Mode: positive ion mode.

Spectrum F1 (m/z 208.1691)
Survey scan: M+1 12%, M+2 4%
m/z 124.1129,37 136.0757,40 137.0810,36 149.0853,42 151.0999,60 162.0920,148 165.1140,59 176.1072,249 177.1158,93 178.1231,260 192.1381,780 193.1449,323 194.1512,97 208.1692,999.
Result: Likely formula C13H21NO ([M+H]+, ion C13H22NO+). This scan alone may not settle the call. tR 15.9 min. Collision energy 15.
Annotated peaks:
- 208.1692: C13H22NO+ (precursor)
- 192.1381: C12H18NO+ loss of CH4
- 178.1231: C11H16NO+ loss of C2H6
- 136.0757: C8H10NO+ loss of C5H12
- 124.1129: C8H14N+ loss of C5H8O

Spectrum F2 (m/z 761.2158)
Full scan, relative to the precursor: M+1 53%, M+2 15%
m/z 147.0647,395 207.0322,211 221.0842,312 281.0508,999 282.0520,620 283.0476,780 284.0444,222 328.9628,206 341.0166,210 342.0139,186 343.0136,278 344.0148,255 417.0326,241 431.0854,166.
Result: Reads as siloxane background ion. This scan alone may not settle the call. tR 16.0 min. Collision energy 15.

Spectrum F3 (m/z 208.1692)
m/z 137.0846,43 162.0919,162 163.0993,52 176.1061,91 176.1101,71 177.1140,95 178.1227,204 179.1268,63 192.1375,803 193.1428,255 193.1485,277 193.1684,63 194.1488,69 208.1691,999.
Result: Ion formula probably C13H22NO+. Another ion of the same compound would help confirm this. tR 16.2 min. Collision energy 15.
Annotated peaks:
- 208.1691: C13H22NO+ (precursor)
- 192.1375: C12H18NO+ loss of CH4
- 178.1227: C11H16NO+ loss of C2H6

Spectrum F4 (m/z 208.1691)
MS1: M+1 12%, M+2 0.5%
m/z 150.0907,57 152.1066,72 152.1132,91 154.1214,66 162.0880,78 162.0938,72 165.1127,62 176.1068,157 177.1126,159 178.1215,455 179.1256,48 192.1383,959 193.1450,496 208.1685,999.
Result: Ion formula probably C13H22NO+. Another ion of the same compound would help confirm this. tR 16.4 min. Collision energy 15.

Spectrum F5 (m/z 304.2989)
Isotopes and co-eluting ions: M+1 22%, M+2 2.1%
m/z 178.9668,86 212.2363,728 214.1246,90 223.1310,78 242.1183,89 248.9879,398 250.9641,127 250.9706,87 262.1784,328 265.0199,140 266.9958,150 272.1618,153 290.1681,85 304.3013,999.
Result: [M]+ of C21H38N; a weak lead is Benzododecinium, CCCCCCCCCCCC[N+](C)(C)Cc1ccccc1 or something close to it. tR 16.5 min. Collision energy 15.

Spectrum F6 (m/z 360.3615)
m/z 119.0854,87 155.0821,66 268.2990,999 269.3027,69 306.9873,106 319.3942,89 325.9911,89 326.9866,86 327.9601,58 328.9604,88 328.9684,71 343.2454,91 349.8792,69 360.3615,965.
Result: [M]+ of C25H46N; a weak lead is Cetalkonium, CCCCCCCCCCCCCCCC[N+](C)(C)Cc1ccccc1 or something close to it. Class: Benzene and substituted derivatives. tR 16.6 min. Collision energy 15.
Annotated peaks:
- 360.3615: C25H46N+ (precursor)
- 268.2990: C18H38N+ loss of C7H8
- 119.0854: C9H11+
Possible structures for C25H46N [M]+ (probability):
- Cetalkonium, CCCCCCCCCCCCCCCC[N+](C)(C)Cc1ccccc1: 62%
- benzyl-diethyl-tetradecylazanium, CCCCCCCCCCCCCC[N+](CC)(CC)Cc1ccccc1: 4%
- something else: 34%

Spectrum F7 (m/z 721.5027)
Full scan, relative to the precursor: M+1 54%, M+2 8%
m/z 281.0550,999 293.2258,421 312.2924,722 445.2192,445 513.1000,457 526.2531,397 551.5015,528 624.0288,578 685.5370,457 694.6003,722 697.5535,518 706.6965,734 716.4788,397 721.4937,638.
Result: Not annotated. tR 16.9 min. Collision energy 15.

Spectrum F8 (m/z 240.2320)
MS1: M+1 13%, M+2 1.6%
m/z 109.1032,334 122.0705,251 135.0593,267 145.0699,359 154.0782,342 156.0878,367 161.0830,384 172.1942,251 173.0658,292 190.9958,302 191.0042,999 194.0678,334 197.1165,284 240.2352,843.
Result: Unassigned. tR 16.9 min. Collision energy 15.

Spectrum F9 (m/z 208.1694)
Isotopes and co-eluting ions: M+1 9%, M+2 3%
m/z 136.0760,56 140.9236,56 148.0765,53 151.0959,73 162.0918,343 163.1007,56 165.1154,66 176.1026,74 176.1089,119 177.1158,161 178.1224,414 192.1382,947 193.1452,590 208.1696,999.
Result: Ion formula probably C13H22NO+. tR 17.0 min. Collision energy 15.
Annotated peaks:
- 208.1696: C13H22NO+ (precursor)
- 193.1452: C12H19NO+•
- 192.1382: C12H18NO+ loss of CH4
- 178.1224: C11H16NO+ loss of C2H6
- 136.0760: C8H10NO+ loss of C5H12
Possible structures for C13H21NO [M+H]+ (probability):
- CC(C)(C)c1ccc(O)c(C(C)(C)C)n1 (in silico): 13%
- something else: 87%

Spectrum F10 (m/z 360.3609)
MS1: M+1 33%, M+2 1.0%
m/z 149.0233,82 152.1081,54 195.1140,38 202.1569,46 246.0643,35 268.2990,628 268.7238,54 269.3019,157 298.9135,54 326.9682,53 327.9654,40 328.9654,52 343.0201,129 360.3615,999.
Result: [M]+ of C25H46N; a weak lead is Cetalkonium, CCCCCCCCCCCCCCCC[N+](C)(C)Cc1ccccc1 or something close to it. Class: Benzene and substituted derivatives. tR 17.1 min. Collision energy 15.
Annotated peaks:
- 360.3615: C25H46N+ (precursor)
- 268.2990: C18H38N+ loss of C7H8
Possible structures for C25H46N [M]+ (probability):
- Cetalkonium, CCCCCCCCCCCCCCCC[N+](C)(C)Cc1ccccc1: 62%
- benzyl-diethyl-tetradecylazanium, CCCCCCCCCCCCCC[N+](CC)(CC)Cc1ccccc1: 3%
- something else: 35%

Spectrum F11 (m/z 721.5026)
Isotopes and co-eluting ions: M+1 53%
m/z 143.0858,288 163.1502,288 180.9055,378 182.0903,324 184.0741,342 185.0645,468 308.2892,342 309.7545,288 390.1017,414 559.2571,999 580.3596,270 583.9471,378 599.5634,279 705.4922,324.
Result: Small ions: 143.0858 C11H11+. tR 17.2 min. Collision energy 15.

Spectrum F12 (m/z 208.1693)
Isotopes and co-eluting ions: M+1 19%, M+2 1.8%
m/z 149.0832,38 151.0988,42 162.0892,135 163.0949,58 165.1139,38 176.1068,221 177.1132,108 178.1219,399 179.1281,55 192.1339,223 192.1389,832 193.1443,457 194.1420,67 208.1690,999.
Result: Ion formula probably C13H22NO+. Another ion of the same compound would help confirm this. tR 17.3 min. Collision energy 15.
Annotated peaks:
- 208.1690: C13H22NO+ (precursor)
- 192.1389: C12H18NO+ loss of CH4
- 178.1219: C11H16NO+ loss of C2H6

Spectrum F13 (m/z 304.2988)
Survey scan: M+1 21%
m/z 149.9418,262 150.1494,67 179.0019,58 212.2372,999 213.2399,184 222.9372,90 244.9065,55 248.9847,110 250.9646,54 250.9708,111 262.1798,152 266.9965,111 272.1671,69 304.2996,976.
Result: [M]+ of C21H38N; a weak lead is Benzododecinium, CCCCCCCCCCCC[N+](C)(C)Cc1ccccc1 or something close to it. Class: Benzene and substituted derivatives. tR 17.3 min. Collision energy 15.
Annotated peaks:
- 304.2996: C21H38N+ (precursor)
- 212.2372: C14H30N+ loss of C7H8
Possible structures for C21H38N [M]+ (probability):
- Benzododecinium, CCCCCCCCCCCC[N+](C)(C)Cc1ccccc1: 56%
- something else: 44%

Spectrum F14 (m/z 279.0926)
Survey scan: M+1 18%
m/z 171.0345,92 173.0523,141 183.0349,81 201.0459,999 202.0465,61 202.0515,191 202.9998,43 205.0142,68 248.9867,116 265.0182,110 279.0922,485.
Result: [M+H]+ of C18H15OP; best candidate, uncertain: Triphenylphosphine oxide, O=P(c1ccccc1)(c1ccccc1)c1ccccc1. Class: Benzene and substituted derivatives. This scan alone may not settle the call. tR 17.3 min. Collision energy 15.
Annotated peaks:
- 279.0922: C18H16OP+ (precursor)
- 201.0459: C12H10OP+ loss of C6H6
Possible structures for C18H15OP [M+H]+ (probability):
- Triphenylphosphine oxide, O=P(c1ccccc1)(c1ccccc1)c1ccccc1: 54%
- something else: 46%

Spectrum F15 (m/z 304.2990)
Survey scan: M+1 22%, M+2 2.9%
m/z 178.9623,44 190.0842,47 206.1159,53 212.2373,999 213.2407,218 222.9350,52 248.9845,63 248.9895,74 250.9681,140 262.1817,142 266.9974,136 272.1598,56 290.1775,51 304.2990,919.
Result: [M]+ of C21H38N; a weak lead is Benzododecinium, CCCCCCCCCCCC[N+](C)(C)Cc1ccccc1 or something close to it. Class: Benzene and substituted derivatives. tR 17.6 min. Collision energy 15.
Annotated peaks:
- 304.2990: C21H38N+ (precursor)
- 212.2373: C14H30N+ loss of C7H8
Possible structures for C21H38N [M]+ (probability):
- Benzododecinium, CCCCCCCCCCCC[N+](C)(C)Cc1ccccc1: 56%
- something else: 44%

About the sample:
Instrument: Waters SYNAPT G2-S
